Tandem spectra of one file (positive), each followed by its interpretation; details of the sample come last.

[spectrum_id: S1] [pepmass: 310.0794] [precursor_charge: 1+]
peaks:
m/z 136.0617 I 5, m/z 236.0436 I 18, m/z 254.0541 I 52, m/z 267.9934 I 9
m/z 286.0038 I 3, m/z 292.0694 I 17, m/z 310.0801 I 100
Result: Ion formula probably C11H17KN3O5+. Another ion of the same compound would help confirm this. It comes off at 106 s.
Peak formulas, by exact mass: 310.0801 precursor; 292.0694 C11H15KN3O4+ loss of H2O; 254.0541 C8H13KN3O4+ loss of C3H4O; 236.0436 C8H11KN3O3+ loss of C3H6O2

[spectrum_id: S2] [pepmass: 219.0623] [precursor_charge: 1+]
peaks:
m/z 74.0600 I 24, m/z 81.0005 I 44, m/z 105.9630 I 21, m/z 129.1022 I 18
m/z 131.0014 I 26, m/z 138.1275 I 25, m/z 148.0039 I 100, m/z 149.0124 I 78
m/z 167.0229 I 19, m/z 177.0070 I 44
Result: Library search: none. No confident formula. By mass alone: 74.0600 C3H8NO+. It comes off at 107 s.

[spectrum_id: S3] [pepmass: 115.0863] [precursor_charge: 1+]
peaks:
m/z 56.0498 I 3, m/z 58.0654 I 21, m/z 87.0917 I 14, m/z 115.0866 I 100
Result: [M+H]+ of C5H10N2O; best candidate, uncertain: 1,3-Dimethyl-2-imidazolidinone, CN1CCN(C)C1=O. It comes off at 107 s.
Peak formulas, by exact mass: 115.0866 precursor; 87.0917 C4H11N2+ loss of CO; 58.0654 C3H8N+ loss of C2H3NO; 56.0498 C3H6N+ loss of C2H5NO
Possible structures for C5H10N2O [M+H]+ (probability): 0.68 1,3-Dimethyl-2-imidazolidinone, CN1CCN(C)C1=O; 0.07 1-methylpiperazin-2-one, CN1CCNCC1=O; 0.25 none of these

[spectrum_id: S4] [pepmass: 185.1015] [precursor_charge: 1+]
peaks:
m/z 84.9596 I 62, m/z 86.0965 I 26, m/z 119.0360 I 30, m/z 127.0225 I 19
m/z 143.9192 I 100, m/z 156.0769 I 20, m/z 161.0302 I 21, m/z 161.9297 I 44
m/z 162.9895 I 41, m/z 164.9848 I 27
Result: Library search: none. No confident formula. By mass alone: 156.0769 C6H10N3O2+, 86.0965 C5H12N+. It comes off at 108 s.

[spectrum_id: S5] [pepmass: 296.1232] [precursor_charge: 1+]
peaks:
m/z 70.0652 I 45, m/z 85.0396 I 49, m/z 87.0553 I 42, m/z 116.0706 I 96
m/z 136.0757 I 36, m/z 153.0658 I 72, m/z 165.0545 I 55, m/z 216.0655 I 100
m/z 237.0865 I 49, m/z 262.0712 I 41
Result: [M+H]+ of C13H17N3O5; a weak lead is Asparaginyl-Tyrosine, NC(=O)CC(N)C(=O)NC(Cc1ccc(O)cc1)C(=O)O or something close to it. It comes off at 109 s.
Peak formulas, by exact mass: 237.0865 C11H13N2O4+ loss of C2H5NO; 216.0655 C12H10NO3+ loss of CH8N2O2; 165.0545 C9H9O3+ loss of C4H9N3O2; 153.0658 C7H9N2O2+ loss of C6H9NO3; 136.0757 C8H10NO+ loss of C5H8N2O4; 116.0706 C5H10NO2+ loss of C8H8N2O3; 87.0553 C3H7N2O+; 85.0396 C3H5N2O+; 70.0652 C4H8N+
Possible structures for C13H17N3O5 [M+H]+ (probability): 0.66 Asparaginyl-Tyrosine, NC(=O)CC(N)C(=O)NC(Cc1ccc(O)cc1)C(=O)O; 0.34 none of these

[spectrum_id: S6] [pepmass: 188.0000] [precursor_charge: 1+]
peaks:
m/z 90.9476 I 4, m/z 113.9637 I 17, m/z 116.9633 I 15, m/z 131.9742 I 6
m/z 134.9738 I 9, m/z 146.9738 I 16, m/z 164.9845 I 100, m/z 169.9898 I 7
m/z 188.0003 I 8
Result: Reads as inorganic or metal-containing ion. It comes off at 109 s.

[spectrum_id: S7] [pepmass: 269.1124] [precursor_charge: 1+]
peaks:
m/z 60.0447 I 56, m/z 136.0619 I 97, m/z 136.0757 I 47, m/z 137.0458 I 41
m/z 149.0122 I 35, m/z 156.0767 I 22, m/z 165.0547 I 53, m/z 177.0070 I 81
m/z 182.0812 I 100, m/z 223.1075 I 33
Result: Ion formula probably C12H17N2O5+. This scan alone may not settle the call. It comes off at 109 s.

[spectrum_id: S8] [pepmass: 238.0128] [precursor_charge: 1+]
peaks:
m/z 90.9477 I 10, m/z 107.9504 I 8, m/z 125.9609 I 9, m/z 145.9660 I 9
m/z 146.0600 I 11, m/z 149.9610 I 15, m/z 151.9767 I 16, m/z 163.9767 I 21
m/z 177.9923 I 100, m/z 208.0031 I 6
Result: Reads as inorganic or metal-containing ion. It comes off at 110 s.

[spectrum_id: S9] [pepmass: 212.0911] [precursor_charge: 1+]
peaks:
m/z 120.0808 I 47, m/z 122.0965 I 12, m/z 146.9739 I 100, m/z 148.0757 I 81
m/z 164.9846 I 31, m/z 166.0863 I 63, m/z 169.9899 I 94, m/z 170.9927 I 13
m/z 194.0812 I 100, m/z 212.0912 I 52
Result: Ion C10H14NO4+, likely [M+H]+ of C10H13NO4; structure open. It comes off at 111 s.
Peak formulas, by exact mass: 212.0912 precursor; 194.0812 C10H12NO3+ loss of H2O; 166.0863 C9H12NO2+ loss of CH2O2; 148.0757 C9H10NO+ loss of CH2O2 + H2O; 122.0965 C8H12N+ loss of C2H2O4; 120.0808 C8H10N+ loss of C2H4O4

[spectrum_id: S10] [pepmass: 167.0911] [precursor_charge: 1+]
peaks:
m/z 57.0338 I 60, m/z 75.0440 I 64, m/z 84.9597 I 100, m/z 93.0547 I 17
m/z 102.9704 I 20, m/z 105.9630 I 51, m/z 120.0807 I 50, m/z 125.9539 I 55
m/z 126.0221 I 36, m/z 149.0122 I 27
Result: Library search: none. No confident formula. By mass alone: 93.0547 C3H9O3+, 75.0440 C3H7O2+. It comes off at 111 s.

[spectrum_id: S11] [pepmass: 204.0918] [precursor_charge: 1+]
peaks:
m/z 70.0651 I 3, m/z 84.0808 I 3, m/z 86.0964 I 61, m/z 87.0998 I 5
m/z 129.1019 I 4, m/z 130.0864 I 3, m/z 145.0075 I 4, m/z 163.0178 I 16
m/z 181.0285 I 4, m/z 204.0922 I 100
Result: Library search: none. No confident formula. By mass alone: 129.1019 C6H13N2O+, 84.0808 C5H10N+. It comes off at 111 s.

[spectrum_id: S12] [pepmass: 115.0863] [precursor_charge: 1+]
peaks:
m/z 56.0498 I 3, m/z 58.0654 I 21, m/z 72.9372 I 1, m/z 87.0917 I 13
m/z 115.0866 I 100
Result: [M+H]+ of C5H10N2O; best candidate, uncertain: 1,3-Dimethyl-2-imidazolidinone, CN1CCN(C)C1=O. It comes off at 113 s.
Peak formulas, by exact mass: 115.0866 precursor; 87.0917 C4H11N2+ loss of CO; 58.0654 C3H8N+ loss of C2H3NO; 56.0498 C3H6N+ loss of C2H5NO
Possible structures for C5H10N2O [M+H]+ (probability): 0.68 1,3-Dimethyl-2-imidazolidinone, CN1CCN(C)C1=O; 0.07 1-methylpiperazin-2-one, CN1CCNCC1=O; 0.25 none of these

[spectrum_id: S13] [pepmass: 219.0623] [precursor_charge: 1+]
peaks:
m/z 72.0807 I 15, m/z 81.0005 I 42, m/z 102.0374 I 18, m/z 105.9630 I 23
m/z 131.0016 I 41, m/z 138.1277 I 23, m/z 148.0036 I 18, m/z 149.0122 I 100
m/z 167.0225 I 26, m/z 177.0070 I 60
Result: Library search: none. No confident formula. By mass alone: 72.0807 C4H10N+. It comes off at 113 s.

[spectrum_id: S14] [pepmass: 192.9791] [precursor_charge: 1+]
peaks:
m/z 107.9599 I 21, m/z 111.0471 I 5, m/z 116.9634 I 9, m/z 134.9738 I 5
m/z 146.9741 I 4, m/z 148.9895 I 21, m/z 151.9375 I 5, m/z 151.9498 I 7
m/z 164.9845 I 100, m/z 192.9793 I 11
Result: Reads as inorganic or metal-containing ion. It comes off at 113 s.

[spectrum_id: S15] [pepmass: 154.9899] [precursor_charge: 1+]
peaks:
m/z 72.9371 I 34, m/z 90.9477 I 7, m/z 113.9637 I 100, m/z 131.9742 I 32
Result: Reads as inorganic or metal-containing ion. It comes off at 115 s.

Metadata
Organism: Canis lupus
MS platform: Q Exactive
Material: feces
Extract: 50% methanol
Method: LC-MS/MS, Q Exactive, DDA
Data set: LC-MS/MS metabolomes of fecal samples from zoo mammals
